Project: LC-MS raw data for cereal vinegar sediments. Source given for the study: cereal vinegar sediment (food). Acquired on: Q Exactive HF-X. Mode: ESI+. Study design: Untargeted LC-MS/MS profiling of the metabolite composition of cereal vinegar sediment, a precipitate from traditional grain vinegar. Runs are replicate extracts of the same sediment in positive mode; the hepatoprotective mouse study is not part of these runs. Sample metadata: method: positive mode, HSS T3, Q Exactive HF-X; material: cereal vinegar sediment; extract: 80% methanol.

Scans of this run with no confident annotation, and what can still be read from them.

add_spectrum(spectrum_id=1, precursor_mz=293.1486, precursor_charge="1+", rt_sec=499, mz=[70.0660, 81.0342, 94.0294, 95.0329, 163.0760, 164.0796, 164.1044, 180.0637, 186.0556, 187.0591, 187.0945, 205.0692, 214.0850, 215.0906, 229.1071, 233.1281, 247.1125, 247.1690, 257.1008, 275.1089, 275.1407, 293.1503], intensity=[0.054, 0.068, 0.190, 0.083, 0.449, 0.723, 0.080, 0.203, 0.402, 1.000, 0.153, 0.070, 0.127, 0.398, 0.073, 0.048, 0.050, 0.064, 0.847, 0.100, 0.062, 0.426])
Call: Best ion formula, uncertain: C15H21N2O4+. This ion alone may not settle the call.

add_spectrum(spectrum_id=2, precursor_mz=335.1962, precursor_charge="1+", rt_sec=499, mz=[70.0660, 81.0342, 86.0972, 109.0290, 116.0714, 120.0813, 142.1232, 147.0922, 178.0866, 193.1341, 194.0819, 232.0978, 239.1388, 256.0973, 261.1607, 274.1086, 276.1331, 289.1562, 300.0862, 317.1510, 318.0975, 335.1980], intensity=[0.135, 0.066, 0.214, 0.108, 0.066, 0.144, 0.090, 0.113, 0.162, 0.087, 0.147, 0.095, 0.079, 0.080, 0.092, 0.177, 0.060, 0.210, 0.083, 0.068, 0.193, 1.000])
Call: Precursor loses C2H6O to 289.1562. Small ions: 147.0922 C9H11N2+, 142.1232 C8H16NO+, 120.0813 C8H10N+, 116.0714 C5H10NO2+, 109.0290 C6H5O2+, 86.0972 C5H12N+, 81.0342 C5H5O+, 70.0660 C4H8N+. No formula scored well. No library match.

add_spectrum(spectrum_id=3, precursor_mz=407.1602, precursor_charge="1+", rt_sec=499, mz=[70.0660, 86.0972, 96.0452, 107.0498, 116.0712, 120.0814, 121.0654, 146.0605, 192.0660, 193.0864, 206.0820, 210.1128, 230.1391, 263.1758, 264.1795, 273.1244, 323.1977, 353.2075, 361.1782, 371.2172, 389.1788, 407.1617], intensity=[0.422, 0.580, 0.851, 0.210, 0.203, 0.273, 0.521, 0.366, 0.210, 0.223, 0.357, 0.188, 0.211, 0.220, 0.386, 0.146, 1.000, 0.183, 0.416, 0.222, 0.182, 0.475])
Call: Small ions: 121.0654 C8H9O+, 120.0814 C8H10N+, 116.0712 C5H10NO2+, 107.0498 C7H7O+, 96.0452 C5H6NO+, 86.0972 C5H12N+, 70.0660 C4H8N+. No formula scored well. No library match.

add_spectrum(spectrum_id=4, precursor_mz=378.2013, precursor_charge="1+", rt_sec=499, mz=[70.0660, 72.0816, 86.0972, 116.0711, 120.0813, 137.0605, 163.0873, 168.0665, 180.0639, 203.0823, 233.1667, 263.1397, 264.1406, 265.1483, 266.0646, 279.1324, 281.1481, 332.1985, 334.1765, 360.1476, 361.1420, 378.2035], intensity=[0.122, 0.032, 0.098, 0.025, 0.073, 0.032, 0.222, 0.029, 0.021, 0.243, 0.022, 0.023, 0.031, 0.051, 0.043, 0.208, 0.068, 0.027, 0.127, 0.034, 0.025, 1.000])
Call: Precursor loses CH2O2 to 332.1985. Small ions: 168.0665 C8H10NO3+, 137.0605 C8H9O2+, 120.0813 C8H10N+, 116.0711 C5H10NO2+, 86.0972 C5H12N+, 72.0816 C4H10N+, 70.0660 C4H8N+. No formula scored well. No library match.

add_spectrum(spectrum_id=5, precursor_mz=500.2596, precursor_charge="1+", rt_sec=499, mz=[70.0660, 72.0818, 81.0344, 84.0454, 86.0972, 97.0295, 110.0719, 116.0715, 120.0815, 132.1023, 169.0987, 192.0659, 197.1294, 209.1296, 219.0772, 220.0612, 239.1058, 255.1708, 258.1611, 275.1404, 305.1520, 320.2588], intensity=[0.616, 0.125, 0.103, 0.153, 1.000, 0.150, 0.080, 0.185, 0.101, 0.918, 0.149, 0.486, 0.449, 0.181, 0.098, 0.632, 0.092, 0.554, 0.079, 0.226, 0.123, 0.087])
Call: Small ions: 132.1023 C6H14NO2+, 120.0815 C8H10N+, 116.0715 C5H10NO2+, 110.0719 C5H8N3+, 86.0972 C5H12N+, 81.0344 C5H5O+, 70.0660 C4H8N+. Tentative formulas, best first: C23H38N3O9+ (score 0.12, explains 85%). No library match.

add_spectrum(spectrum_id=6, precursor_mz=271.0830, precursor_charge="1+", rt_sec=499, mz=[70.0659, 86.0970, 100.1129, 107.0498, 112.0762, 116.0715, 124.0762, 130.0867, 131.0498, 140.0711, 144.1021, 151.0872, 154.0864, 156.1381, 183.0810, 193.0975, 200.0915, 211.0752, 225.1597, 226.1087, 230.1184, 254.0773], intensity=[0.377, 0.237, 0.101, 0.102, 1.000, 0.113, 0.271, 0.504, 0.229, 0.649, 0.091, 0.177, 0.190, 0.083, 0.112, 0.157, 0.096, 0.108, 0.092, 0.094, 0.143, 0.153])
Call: Small ions: 151.0872 C8H11N2O+, 140.0711 C7H10NO2+, 130.0867 C6H12NO2+, 124.0762 C7H10NO+, 116.0715 C5H10NO2+, 112.0762 C6H10NO+, 107.0498 C7H7O+, 86.0970 C5H12N+, 70.0659 C4H8N+. No formula scored well. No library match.

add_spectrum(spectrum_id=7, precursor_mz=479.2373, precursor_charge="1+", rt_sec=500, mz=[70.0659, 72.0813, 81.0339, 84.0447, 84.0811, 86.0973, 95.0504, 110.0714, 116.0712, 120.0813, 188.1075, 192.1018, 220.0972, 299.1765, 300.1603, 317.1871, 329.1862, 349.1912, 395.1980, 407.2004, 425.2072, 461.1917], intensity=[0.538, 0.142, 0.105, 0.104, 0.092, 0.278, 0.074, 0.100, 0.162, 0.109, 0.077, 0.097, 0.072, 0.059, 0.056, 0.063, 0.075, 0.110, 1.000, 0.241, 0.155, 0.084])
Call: Precursor loses 3 H2O to 425.2072. Small ions: 120.0813 C8H10N+, 116.0712 C5H10NO2+, 110.0714 C5H8N3+, 86.0973 C5H12N+, 84.0811 C5H10N+, 84.0447 C4H6NO+, 81.0339 C5H5O+, 72.0813 C4H10N+, 70.0659 C4H8N+. No formula scored well. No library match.

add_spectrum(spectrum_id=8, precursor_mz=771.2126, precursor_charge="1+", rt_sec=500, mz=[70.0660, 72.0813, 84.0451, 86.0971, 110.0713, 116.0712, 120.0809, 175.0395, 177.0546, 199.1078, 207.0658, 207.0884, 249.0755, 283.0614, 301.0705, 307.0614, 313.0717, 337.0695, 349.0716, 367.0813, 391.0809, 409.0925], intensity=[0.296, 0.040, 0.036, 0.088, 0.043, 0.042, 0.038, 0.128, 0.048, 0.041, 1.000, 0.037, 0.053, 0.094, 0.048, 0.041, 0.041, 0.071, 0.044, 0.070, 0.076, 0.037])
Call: Small ions: 86.0971 C5H12N+, 70.0660 C4H8N+. No formula scored well. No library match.
